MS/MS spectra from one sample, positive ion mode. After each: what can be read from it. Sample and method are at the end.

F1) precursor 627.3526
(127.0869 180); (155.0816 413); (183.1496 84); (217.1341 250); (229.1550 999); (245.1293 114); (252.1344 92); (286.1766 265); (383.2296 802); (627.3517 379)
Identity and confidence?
[M+H]+ of C32H46N6O7; probably Isoleucine, L-prolyl-phenylalanyl-prolylglycyl-prolyl-, CCC(C)C(NC(=O)C1CCCN1C(=O)CNC(=O)C1CCCN1C(=O)C(Cc1ccccc1)NC(=O)C1CCCN1)C(=O)O or a near isomer. Class: Polypeptides. RT = 2.9 min.
Peak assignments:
- m/z 627.3517 C32H47N6O7+ precursor
- m/z 383.2296 C18H31N4O5+
- m/z 286.1766 C13H24N3O4+
- m/z 252.1344 C12H18N3O3+
- m/z 245.1293 C14H17N2O2+
- m/z 229.1550 C11H21N2O3+
- m/z 217.1341 C13H17N2O+
- m/z 183.1496 C10H19N2O+
- m/z 155.0816 C7H11N2O2+
- m/z 127.0869 C6H11N2O+
Chance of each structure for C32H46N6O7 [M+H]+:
- 72% Isoleucine, L-prolyl-phenylalanyl-prolylglycyl-prolyl-, CCC(C)C(NC(=O)C1CCCN1C(=O)CNC(=O)C1CCCN1C(=O)C(Cc1ccccc1)NC(=O)C1CCCN1)C(=O)O
- 3% CC(C)CC(NC(=O)C1CCCN1C(=O)CNC(=O)C1CCCN1C(=O)C(Cc1ccccc1)NC(=O)C1CCCN1)C(=O)O (in silico)
- 25% not listed

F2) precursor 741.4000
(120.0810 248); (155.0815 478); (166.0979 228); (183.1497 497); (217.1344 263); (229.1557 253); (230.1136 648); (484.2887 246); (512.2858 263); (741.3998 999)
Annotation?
By mass alone: 166.0979 C8H12N3O+, 155.0815 C7H11N2O2+, 120.0810 C8H10N+. Possible markers: 120.0810 (phenylalanine immonium). Formula: undetermined. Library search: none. RT = 2.7 min

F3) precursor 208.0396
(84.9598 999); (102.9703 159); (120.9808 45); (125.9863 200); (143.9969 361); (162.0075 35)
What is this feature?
Likely calcium adduct ion: CaC7H10N3O2+. RT = 4.0 min

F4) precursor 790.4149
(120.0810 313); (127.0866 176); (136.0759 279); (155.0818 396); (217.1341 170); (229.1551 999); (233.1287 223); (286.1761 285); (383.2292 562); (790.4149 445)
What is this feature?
[M+H]+ of C41H55N7O9; probably CCC(C)C(NC(=O)C1CCCN1C(=O)CNC(=O)C1CCCN1C(=O)C(Cc1ccccc1)NC(=O)C1CCCN1C(=O)C(N)Cc1ccc(O)cc1)C(=O)O or a near isomer. RT = 3.1 min.
Peak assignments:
- m/z 790.4149 C41H56N7O9+ precursor
- m/z 383.2292 C18H31N4O5+
- m/z 286.1761 C13H24N3O4+
- m/z 233.1287 C13H17N2O2+
- m/z 229.1551 C11H21N2O3+
- m/z 217.1341 C13H17N2O+
- m/z 155.0818 C7H11N2O2+
- m/z 136.0759 C8H10NO+
- m/z 127.0866 C6H11N2O+
- m/z 120.0810 C8H10N+
Chance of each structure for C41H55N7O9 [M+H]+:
- 72% CCC(C)C(NC(=O)C1CCCN1C(=O)CNC(=O)C1CCCN1C(=O)C(Cc1ccccc1)NC(=O)C1CCCN1C(=O)C(N)Cc1ccc(O)cc1)C(=O)O
- 28% not listed

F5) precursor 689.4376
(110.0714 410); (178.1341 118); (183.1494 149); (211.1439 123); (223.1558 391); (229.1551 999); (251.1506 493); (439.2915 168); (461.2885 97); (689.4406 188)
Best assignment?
Tentatively CC(C)CC(NC(=O)C1CCCN1C(=O)C(CC(C)C)NC(=O)C1CCCN1C(=O)C(CC(C)C)NC(=O)C(N)Cc1cnc[nH]1)C(=O)O or a related isomer (C34H56N8O7, [M+H]+). RT = 2.9 min.
Peak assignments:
- m/z 689.4406 C34H57N8O7+ precursor
- m/z 439.2915 C22H39N4O5+
- m/z 251.1506 C12H19N4O2+
- m/z 229.1551 C11H21N2O3+
- m/z 223.1558 C11H19N4O+
- m/z 211.1439 C11H19N2O2+
- m/z 183.1494 C10H19N2O+
- m/z 178.1341 C10H16N3+
- m/z 110.0714 C5H8N3+
Chance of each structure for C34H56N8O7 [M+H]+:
- 31% CC(C)CC(NC(=O)C1CCCN1C(=O)C(CC(C)C)NC(=O)C1CCCN1C(=O)C(CC(C)C)NC(=O)C(N)Cc1cnc[nH]1)C(=O)O
- 4% CC(C)CC(N)C(=O)NC(Cc1cnc[nH]1)C(=O)NC(CC(C)C)C(=O)N1CCCC1C(=O)NC(CC(C)C)C(=O)N1CCCC1C(=O)O
- 65% not listed

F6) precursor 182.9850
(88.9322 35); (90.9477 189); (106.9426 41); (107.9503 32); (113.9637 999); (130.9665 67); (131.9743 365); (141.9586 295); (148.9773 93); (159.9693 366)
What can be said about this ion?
Likely inorganic or metal-containing ion. RT = 3.7 min

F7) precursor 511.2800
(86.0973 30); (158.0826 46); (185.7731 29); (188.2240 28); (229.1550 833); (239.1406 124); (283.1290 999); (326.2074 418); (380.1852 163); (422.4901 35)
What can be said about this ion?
Best ion formula, uncertain: C29H39N2O6+. May be an in-source fragment. RT = 2.9 min.
Peak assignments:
- m/z 380.1852 C23H26NO4+
- m/z 283.1290 C13H19N2O5+
- m/z 229.1550 C11H21N2O3+

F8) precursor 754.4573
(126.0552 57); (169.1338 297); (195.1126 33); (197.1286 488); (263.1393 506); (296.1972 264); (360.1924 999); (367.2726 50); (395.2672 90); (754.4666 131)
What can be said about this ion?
By mass alone: 169.1338 C9H17N2O+, 126.0552 C6H8NO2+. Formula: undetermined. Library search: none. RT = 3.1 min

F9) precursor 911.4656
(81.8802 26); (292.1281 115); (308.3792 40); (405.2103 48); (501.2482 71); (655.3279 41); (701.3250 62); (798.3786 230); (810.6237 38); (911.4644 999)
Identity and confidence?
Tentatively CCC(C)C(NC(=O)C1CCCN1C(=O)CNC(=O)C1CCCN1C(=O)C(Cc1ccccc1)NC(=O)C1CCCN1C(=O)C(Cc1ccc(O)cc1)NC(=O)C(N)C(C)C)C(=O)O or a related isomer (C46H64N8O10, [M+Na]+). Class: Carboxylic acids and derivatives. RT = 3.2 min.
Peak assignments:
- m/z 911.4644 C46H64N8NaO10+ precursor
- m/z 798.3786 C40H53N7NaO9+
- m/z 292.1281 C13H15N7Na+
Chance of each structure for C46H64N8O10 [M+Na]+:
- 54% CCC(C)C(NC(=O)C1CCCN1C(=O)CNC(=O)C1CCCN1C(=O)C(Cc1ccccc1)NC(=O)C1CCCN1C(=O)C(Cc1ccc(O)cc1)NC(=O)C(N)C(C)C)C(=O)O
- 46% not listed

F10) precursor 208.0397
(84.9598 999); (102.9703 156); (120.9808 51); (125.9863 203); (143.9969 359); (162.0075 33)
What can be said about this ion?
Likely calcium adduct ion: CaC7H10N3O2+. RT = 3.6 min

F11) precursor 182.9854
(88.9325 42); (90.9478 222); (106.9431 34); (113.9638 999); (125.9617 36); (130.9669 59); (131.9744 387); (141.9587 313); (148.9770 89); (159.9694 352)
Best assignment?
Likely inorganic or metal-containing ion. RT = 3.2 min

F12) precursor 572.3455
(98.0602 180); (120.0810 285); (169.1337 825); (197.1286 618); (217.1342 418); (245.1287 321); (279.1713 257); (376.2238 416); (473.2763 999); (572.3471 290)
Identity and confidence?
Tentatively CC(C)CC(NC(=O)C(Cc1ccccc1)NC(=O)C1CCCN1C(=O)C1CCCN1C(=O)C(N)C(C)C)C(=O)O or a related isomer (C30H45N5O6, [M+H]+). Class: Polypeptides. RT = 3.3 min.
Peak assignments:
- m/z 572.3471 C30H46N5O6+ precursor
- m/z 473.2763 C25H37N4O5+
- m/z 376.2238 C20H30N3O4+
- m/z 279.1713 C15H23N2O3+
- m/z 245.1287 C14H17N2O2+
- m/z 217.1342 C13H17N2O+
- m/z 197.1286 C10H17N2O2+
- m/z 169.1337 C9H17N2O+
- m/z 120.0810 C8H10N+
- m/z 98.0602 C5H8NO+
Chance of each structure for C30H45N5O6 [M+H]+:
- 57% CC(C)CC(NC(=O)C(Cc1ccccc1)NC(=O)C1CCCN1C(=O)C1CCCN1C(=O)C(N)C(C)C)C(=O)O
- 5% CCC(C)C(NC(=O)C(Cc1ccccc1)NC(=O)C1CCCN1C(=O)C1CCCN1C(=O)C(N)C(C)C)C(=O)O (in silico)
- 38% not listed

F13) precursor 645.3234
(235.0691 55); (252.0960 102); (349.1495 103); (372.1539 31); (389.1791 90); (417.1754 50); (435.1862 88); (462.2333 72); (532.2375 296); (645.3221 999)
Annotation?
Ion C29H46N6NaO9+, likely [M+Na]+ of C29H46N6O9; structure open. RT = 3.2 min.
Peak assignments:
- m/z 645.3221 C29H46N6NaO9+ precursor
- m/z 532.2375 C23H35N5NaO8+
- m/z 462.2333 C20H33N5NaO6+
- m/z 417.1754 C18H26N4NaO6+
- m/z 372.1539 C17H23N3NaO5+
- m/z 252.0960 C9H15N3NaO4+
- m/z 235.0691 C9H12N2NaO4+

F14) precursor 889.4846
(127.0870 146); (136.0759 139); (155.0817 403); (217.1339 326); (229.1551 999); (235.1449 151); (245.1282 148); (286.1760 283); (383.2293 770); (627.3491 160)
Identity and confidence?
Tentatively CCC(C)C(NC(=O)C1CCCN1C(=O)CNC(=O)C1CCCN1C(=O)C(Cc1ccccc1)NC(=O)C1CCCN1C(=O)C(Cc1ccc(O)cc1)NC(=O)C(N)C(C)C)C(=O)O or a related isomer (C46H64N8O10, [M+H]+). RT = 3.1 min.
Peak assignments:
- m/z 286.1760 C13H24N3O4+
- m/z 245.1282 C14H17N2O2+
- m/z 235.1449 C13H19N2O2+
- m/z 229.1551 C11H21N2O3+
- m/z 217.1339 C13H17N2O+
- m/z 155.0817 C7H11N2O2+
- m/z 136.0759 C8H10NO+
- m/z 127.0870 C6H11N2O+
Chance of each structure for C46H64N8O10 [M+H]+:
- 37% CCC(C)C(NC(=O)C1CCCN1C(=O)CNC(=O)C1CCCN1C(=O)C(Cc1ccccc1)NC(=O)C1CCCN1C(=O)C(Cc1ccc(O)cc1)NC(=O)C(N)C(C)C)C(=O)O
- 3% CCC(C)C(NC(=O)C1CCCN1C(=O)CNC(=O)C1CCCN1C(=O)C(Cc1ccccc1)NC(=O)C1CCCN1C(=O)C(NC(=O)C(N)Cc1ccc(O)cc1)C(C)C)C(=O)O (in silico)
- 60% not listed

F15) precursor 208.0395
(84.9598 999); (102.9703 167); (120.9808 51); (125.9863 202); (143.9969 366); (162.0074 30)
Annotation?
Likely calcium adduct ion: CaC7H10N3O2+. RT = 3.8 min

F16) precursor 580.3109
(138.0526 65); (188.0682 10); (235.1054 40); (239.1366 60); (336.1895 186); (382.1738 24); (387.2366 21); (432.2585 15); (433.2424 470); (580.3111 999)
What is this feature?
[M+Na]+ of C29H43N5O6; probably CC(C)C(N)C(=O)NC(C(=O)N1CCCC1C(=O)N1CCCC1C(=O)NC(Cc1ccccc1)C(=O)O)C(C)C or a near isomer. Class: Polypeptides. RT = 2.6 min.
Peak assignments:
- m/z 580.3111 C29H43N5NaO6+ precursor
- m/z 433.2424 C20H34N4NaO5+
- m/z 387.2366 C19H32N4NaO3+
- m/z 382.1738 C19H25N3NaO4+
- m/z 336.1895 C15H27N3NaO4+
- m/z 239.1366 C10H20N2NaO3+
- m/z 235.1054 C10H16N2NaO3+
- m/z 138.0526 C5H9NNaO2+
Chance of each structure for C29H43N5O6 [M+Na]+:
- 78% CC(C)C(N)C(=O)NC(C(=O)N1CCCC1C(=O)N1CCCC1C(=O)NC(Cc1ccccc1)C(=O)O)C(C)C
- 22% not listed

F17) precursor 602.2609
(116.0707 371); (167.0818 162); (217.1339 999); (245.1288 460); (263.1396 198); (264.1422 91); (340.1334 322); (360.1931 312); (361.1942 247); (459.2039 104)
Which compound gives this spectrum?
By mass alone: 167.0818 C8H11N2O2+, 116.0707 C5H10NO2+. Candidate ion formulas, none certain: C32H36N5O7+ 0.09. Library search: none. RT = 3.1 min

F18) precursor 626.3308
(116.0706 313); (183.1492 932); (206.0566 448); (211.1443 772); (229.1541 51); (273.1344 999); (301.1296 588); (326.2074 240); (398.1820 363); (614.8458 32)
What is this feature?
Ion C31H44N7O7+, likely [M+H]+ of C31H43N7O7; structure open. RT = 3.9 min.
Peak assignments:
- m/z 398.1820 C20H24N5O4+
- m/z 326.2074 C16H28N3O4+
- m/z 301.1296 C15H17N4O3+
- m/z 229.1541 C11H21N2O3+
- m/z 211.1443 C11H19N2O2+
- m/z 206.0566 C9H8N3O3+
- m/z 183.1492 C10H19N2O+
- m/z 116.0706 C5H10NO2+

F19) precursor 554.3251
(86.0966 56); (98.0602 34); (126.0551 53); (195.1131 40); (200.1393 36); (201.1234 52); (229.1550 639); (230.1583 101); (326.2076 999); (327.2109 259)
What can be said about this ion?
By mass alone: 126.0551 C6H8NO2+, 86.0966 C5H12N+. Formula: undetermined. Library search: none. RT = 2.7 min

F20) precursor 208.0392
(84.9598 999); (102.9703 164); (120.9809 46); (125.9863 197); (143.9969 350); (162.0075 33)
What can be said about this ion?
Likely calcium adduct ion: CaC7H10N3O2+. RT = 3.5 min

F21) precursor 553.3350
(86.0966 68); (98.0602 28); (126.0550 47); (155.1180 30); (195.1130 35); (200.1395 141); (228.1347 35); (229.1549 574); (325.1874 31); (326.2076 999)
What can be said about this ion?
Tentatively CCC(C)C(NC(=O)C(N)CC(N)=O)C(=O)N1CCCC1C(=O)N1CCCC1C(=O)NC(CC(C)C)C(=O)O or a related isomer (C26H44N6O7, [M+H]+). Class: Polypeptides. RT = 2.7 min.
Peak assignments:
- m/z 326.2076 C16H28N3O4+
- m/z 229.1549 C11H21N2O3+
- m/z 200.1395 C9H18N3O2+
- m/z 126.0550 C6H8NO2+
- m/z 86.0966 C5H12N+
Chance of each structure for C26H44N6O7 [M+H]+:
- 30% CCC(C)C(NC(=O)C(N)CC(N)=O)C(=O)N1CCCC1C(=O)N1CCCC1C(=O)NC(CC(C)C)C(=O)O
- 10% CCC(C)C(NC(=O)C1CCCN1C(=O)C1CCCN1C(=O)C(NC(=O)C(N)CC(N)=O)C(C)CC)C(=O)O (in silico)
- 60% not listed

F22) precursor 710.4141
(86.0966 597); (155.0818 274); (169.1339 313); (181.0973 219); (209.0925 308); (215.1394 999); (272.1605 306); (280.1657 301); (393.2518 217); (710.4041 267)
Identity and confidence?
By mass alone: 169.1339 C9H17N2O+, 155.0818 C7H11N2O2+, 86.0966 C5H12N+. Possible markers: 86.0966 (leucine or isoleucine immonium). Formula: undetermined. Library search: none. RT = 2.6 min

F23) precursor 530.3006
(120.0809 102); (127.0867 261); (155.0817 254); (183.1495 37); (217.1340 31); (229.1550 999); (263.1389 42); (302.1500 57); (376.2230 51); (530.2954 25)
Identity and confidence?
By mass alone: 155.0817 C7H11N2O2+, 127.0867 C6H11N2O+, 120.0809 C8H10N+. Candidate ion formulas, none certain: C32H40N3O4+ 0.13. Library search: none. RT = 2.9 min

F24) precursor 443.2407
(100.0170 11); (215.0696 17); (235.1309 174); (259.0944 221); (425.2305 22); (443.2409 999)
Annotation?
Tentatively the lipid FA 24:6;O4 (C24H36O6, [M+Na]+). RT = 4.0 min.
Peak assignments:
- m/z 443.2409 C24H36NaO6+ precursor
- m/z 425.2305 C24H34NaO5+
- m/z 259.0944 C13H16NaO4+
- m/z 235.1309 C12H20NaO3+
- m/z 215.0696 C13H11O3+

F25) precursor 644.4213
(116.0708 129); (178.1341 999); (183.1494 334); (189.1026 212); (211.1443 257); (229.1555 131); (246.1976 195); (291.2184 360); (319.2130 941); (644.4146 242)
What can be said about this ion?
By mass alone: 116.0708 C5H10NO2+. Formula: undetermined. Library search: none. RT = 3.0 min

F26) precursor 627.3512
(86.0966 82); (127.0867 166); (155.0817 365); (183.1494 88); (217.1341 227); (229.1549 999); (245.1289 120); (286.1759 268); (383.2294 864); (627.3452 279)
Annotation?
[M+H]+ of C32H46N6O7; probably Isoleucine, L-prolyl-phenylalanyl-prolylglycyl-prolyl-, CCC(C)C(NC(=O)C1CCCN1C(=O)CNC(=O)C1CCCN1C(=O)C(Cc1ccccc1)NC(=O)C1CCCN1)C(=O)O or a near isomer. Class: Polypeptides. RT = 2.8 min.
Peak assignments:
- m/z 627.3452 C32H47N6O7+ precursor
- m/z 383.2294 C18H31N4O5+
- m/z 286.1759 C13H24N3O4+
- m/z 245.1289 C14H17N2O2+
- m/z 229.1549 C11H21N2O3+
- m/z 217.1341 C13H17N2O+
- m/z 183.1494 C10H19N2O+
- m/z 155.0817 C7H11N2O2+
- m/z 127.0867 C6H11N2O+
- m/z 86.0966 C5H12N+
Chance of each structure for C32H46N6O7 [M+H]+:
- 72% Isoleucine, L-prolyl-phenylalanyl-prolylglycyl-prolyl-, CCC(C)C(NC(=O)C1CCCN1C(=O)CNC(=O)C1CCCN1C(=O)C(Cc1ccccc1)NC(=O)C1CCCN1)C(=O)O
- 3% CC(C)CC(NC(=O)C1CCCN1C(=O)CNC(=O)C1CCCN1C(=O)C(Cc1ccccc1)NC(=O)C1CCCN1)C(=O)O (in silico)
- 25% not listed

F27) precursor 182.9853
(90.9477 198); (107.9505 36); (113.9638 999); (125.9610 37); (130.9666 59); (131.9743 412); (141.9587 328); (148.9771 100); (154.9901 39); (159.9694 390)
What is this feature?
Likely inorganic or metal-containing ion. RT = 3.9 min

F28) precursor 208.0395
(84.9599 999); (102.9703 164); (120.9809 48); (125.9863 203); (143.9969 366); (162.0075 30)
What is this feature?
Likely calcium adduct ion: CaC7H10N3O2+. RT = 3.7 min

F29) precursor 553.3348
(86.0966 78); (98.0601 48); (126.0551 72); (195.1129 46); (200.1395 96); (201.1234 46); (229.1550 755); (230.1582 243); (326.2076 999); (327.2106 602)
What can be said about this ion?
Tentatively CCC(C)C(NC(=O)C(N)CC(N)=O)C(=O)N1CCCC1C(=O)N1CCCC1C(=O)NC(CC(C)C)C(=O)O or a related isomer (C26H44N6O7, [M+H]+). Class: Polypeptides. RT = 2.5 min.
Peak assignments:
- m/z 326.2076 C16H28N3O4+
- m/z 229.1550 C11H21N2O3+
- m/z 201.1234 C9H17N2O3+
- m/z 200.1395 C9H18N3O2+
- m/z 195.1129 C10H15N2O2+
- m/z 126.0551 C6H8NO2+
- m/z 98.0601 C5H8NO+
- m/z 86.0966 C5H12N+
Chance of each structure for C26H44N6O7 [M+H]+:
- 30% CCC(C)C(NC(=O)C(N)CC(N)=O)C(=O)N1CCCC1C(=O)N1CCCC1C(=O)NC(CC(C)C)C(=O)O
- 10% CCC(C)C(NC(=O)C1CCCN1C(=O)C1CCCN1C(=O)C(NC(=O)C(N)CC(N)=O)C(C)CC)C(=O)O (in silico)
- 60% not listed

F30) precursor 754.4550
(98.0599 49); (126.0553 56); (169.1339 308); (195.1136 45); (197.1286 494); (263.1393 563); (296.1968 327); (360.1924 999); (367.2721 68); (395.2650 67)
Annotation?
By mass alone: 169.1339 C9H17N2O+, 126.0553 C6H8NO2+. Formula: undetermined. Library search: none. RT = 3.1 min

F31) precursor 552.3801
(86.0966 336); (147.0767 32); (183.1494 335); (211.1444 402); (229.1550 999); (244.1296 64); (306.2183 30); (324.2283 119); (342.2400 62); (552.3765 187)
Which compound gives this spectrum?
By mass alone: 86.0966 C5H12N+. Possible markers: 86.0966 (leucine or isoleucine immonium). Candidate ion formulas, none certain: C33H50N3O4+ 0.26. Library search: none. RT = 3.1 min

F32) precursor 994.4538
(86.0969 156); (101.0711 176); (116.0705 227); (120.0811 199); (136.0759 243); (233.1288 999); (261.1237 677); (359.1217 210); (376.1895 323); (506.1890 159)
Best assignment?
By mass alone: 136.0759 C8H10NO+, 120.0811 C8H10N+, 116.0705 C5H10NO2+, 101.0711 C4H9N2O+, 86.0969 C5H12N+. Possible markers: 136.0759 (tyrosine immonium), 120.0811 (phenylalanine immonium), 86.0969 (leucine or isoleucine immonium). Formula: undetermined. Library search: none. RT = 2.9 min

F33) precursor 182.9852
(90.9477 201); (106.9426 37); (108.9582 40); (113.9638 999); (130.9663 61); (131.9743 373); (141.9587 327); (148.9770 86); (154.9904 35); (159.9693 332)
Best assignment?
Likely inorganic or metal-containing ion. RT = 4.0 min

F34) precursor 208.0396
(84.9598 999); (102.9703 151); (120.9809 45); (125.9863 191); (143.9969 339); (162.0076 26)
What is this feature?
Likely calcium adduct ion: CaC7H10N3O2+. RT = 3.8 min

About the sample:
Organism or sample type: Bacillus
Instrument: Q Exactive
Strain: 6639
Medium: M solid medium
Setting: 37 C incubation
Dataset: Bacillus 6639
Accession: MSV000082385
